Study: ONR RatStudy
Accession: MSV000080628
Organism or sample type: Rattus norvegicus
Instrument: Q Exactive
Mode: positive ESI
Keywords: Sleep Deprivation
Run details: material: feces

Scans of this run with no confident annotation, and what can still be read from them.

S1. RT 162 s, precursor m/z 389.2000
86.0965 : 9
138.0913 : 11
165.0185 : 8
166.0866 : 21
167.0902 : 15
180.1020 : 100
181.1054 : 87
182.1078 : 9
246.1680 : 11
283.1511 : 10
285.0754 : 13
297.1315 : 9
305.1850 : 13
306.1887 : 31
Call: Small ions: 86.0965 C5H12N+. No formula scored well. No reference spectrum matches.

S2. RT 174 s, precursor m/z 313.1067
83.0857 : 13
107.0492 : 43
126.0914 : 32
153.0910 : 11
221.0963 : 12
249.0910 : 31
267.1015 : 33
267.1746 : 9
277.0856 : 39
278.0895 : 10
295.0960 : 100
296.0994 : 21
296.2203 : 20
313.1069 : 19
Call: Ion C18H17O5+, likely [M+H]+ of C18H16O5; structure open.
Peak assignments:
  83.0857 = C6H11+
  107.0492 = C7H7O+
  221.0963 = C16H13O+ (loss of C2H4O4)
  249.0910 = C17H13O2+ (loss of CH2O2 + H2O)
  267.1015 = C17H15O3+ (loss of CH2O2)
  277.0856 = C18H13O3+ (loss of 2 H2O)
  295.0960 = C18H15O4+ (loss of H2O)
  313.1069 = C18H17O5+ precursor

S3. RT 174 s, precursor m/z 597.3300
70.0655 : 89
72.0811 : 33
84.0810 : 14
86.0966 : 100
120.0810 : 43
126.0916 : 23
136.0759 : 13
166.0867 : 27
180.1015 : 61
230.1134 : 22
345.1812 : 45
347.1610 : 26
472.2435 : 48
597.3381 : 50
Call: Small ions: 126.0916 C7H12NO+, 120.0810 C8H10N+, 86.0966 C5H12N+, 84.0810 C5H10N+, 72.0811 C4H10N+, 70.0655 C4H8N+. Commonly read as 120.0810 (phenylalanine immonium), 86.0966 (leucine or isoleucine immonium), 70.0655 (proline immonium), though other structures fit. No formula scored well. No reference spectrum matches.

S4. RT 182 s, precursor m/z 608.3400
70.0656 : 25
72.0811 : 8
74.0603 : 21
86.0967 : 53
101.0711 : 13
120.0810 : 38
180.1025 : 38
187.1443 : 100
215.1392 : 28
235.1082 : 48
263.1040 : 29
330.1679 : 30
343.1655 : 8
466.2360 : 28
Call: Small ions: 120.0810 C8H10N+, 101.0711 C4H9N2O+, 86.0967 C5H12N+, 74.0603 C3H8NO+, 72.0811 C4H10N+, 70.0656 C4H8N+. Commonly read as 120.0810 (phenylalanine immonium), 86.0967 (leucine or isoleucine immonium), 70.0656 (proline immonium), though other structures fit. No formula scored well. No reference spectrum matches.

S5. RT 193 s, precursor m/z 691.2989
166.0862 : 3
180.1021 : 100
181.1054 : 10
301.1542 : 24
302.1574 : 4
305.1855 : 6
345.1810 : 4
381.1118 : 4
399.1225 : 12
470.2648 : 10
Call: Candidate ion formulas, none certain: C37H47N4O5S2+ 0.32. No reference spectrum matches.

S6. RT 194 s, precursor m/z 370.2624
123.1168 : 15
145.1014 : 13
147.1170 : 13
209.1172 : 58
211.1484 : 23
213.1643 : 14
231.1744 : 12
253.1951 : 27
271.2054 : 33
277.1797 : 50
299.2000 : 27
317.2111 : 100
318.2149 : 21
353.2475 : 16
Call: Small ions: 147.1170 C11H15+, 145.1014 C11H13+, 123.1168 C9H15+. No formula scored well. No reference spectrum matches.

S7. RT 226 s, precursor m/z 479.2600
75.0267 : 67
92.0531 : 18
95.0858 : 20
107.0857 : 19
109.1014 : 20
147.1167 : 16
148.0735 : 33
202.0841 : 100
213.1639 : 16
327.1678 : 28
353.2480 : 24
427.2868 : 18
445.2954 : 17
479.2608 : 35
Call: Small ions: 147.1167 C11H15+, 109.1014 C8H13+, 107.0857 C8H11+, 95.0858 C7H11+. No formula scored well. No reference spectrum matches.

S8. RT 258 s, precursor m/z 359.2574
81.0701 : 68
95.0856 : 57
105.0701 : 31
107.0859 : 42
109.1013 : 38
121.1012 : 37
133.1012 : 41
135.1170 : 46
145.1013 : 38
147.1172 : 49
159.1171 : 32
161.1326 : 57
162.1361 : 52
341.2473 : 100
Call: Composition C23H35O3+; not identified further. Likely class: Steroids and steroid derivatives. This scan alone may not settle the call.
Structure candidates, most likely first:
  CC(=O)OC1CCC2(C)C(CCC3C2CCC24CCC(=O)C2CCC34)C1 as [M+H]+ (0.07)
  CC(=O)OC1CCC2(C)C(CCC3C4CC=C(C(C)=O)C4(C)CCC32)C1 as [M+H]+ (0.04)
  Noravicholic acid, CC(CC(=O)O)C1C(O)CC2C3C(O)CC4CC(O)CCC4(C)C3CCC21C as [M+H-2H2O]+ (0.03)
  something else (0.86)
Peak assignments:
  81.0701 = C6H9+
  95.0856 = C7H11+
  105.0701 = C8H9+
  107.0859 = C8H11+
  109.1013 = C8H13+
  121.1012 = C9H13+
  133.1012 = C10H13+
  135.1170 = C10H15+
  145.1013 = C11H13+
  147.1172 = C11H15+
  159.1171 = C12H15+
  161.1326 = C12H17+
  341.2473 = C23H33O2+ (loss of H2O)

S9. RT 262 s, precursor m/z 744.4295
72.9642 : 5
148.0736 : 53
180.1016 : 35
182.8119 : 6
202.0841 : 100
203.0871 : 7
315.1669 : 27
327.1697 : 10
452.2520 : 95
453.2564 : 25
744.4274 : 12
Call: Candidate ion formulas, none certain: C34H67NO14P+ 0.16; C39H63NNaO11+ 0.11. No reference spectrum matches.

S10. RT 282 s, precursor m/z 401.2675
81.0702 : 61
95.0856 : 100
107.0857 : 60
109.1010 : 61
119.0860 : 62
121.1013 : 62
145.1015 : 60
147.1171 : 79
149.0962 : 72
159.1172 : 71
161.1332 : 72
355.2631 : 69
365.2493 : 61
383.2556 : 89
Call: Neutral losses: H2O to 383.2556, CH2O2 to 355.2631. Small ions: 161.1332 C12H17+, 159.1172 C12H15+, 147.1171 C11H15+, 145.1015 C11H13+, 121.1013 C9H13+, 119.0860 C9H11+, 109.1010 C8H13+, 107.0857 C8H11+, 95.0856 C7H11+, 81.0702 C6H9+. No formula scored well. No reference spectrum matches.

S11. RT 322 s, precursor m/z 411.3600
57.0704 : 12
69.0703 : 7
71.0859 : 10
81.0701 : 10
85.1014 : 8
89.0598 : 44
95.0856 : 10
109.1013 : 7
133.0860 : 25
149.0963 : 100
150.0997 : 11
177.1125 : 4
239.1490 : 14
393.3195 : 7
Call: Best ion formula, uncertain: C29H47O+. This scan alone may not settle the call.
Peak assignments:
  57.0704 = C4H9+
  69.0703 = C5H9+
  71.0859 = C5H11+
  81.0701 = C6H9+
  85.1014 = C6H13+
  95.0856 = C7H11+
  109.1013 = C8H13+
  149.0963 = C10H13O+

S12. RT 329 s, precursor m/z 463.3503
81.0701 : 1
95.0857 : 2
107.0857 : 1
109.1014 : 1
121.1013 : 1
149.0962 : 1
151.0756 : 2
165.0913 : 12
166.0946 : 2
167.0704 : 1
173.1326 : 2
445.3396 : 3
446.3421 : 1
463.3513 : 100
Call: Neutral losses: H2O to 445.3396. Small ions: 173.1326 C13H17+, 121.1013 C9H13+, 109.1014 C8H13+, 107.0857 C8H11+, 95.0857 C7H11+, 81.0701 C6H9+. No formula scored well. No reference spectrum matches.

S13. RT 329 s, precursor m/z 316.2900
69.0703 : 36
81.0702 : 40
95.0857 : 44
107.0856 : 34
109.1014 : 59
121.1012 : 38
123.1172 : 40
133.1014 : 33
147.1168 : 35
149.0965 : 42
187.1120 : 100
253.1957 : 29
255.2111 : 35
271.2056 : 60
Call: Small ions: 109.1014 C8H13+, 107.0856 C8H11+, 95.0857 C7H11+, 81.0702 C6H9+, 69.0703 C5H9+. No formula scored well. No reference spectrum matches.

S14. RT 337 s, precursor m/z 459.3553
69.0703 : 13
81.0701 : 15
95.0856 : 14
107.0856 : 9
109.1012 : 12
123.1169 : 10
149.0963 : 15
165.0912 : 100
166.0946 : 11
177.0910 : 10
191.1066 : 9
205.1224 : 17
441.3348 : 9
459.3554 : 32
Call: Small ions: 123.1169 C9H15+, 109.1012 C8H13+, 107.0856 C8H11+, 95.0856 C7H11+, 81.0701 C6H9+, 69.0703 C5H9+. Candidate ion formulas, none certain: C23H47N4O5+ 0.08. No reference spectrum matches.

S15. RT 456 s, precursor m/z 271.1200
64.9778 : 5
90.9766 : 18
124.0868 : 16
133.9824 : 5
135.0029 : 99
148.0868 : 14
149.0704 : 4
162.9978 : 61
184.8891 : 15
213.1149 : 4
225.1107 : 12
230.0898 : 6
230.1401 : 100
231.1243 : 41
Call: Small ions: 148.0868 C8H10N3+, 124.0868 C6H10N3+. No formula scored well. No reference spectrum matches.

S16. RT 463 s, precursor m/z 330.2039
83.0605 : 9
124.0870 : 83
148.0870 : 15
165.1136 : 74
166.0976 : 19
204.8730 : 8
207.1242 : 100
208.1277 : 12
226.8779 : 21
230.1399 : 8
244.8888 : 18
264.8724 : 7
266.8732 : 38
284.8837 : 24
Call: Small ions: 83.0605 C4H7N2+. Candidate ion formulas, none certain: C16H24N7O+ 0.09. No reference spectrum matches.
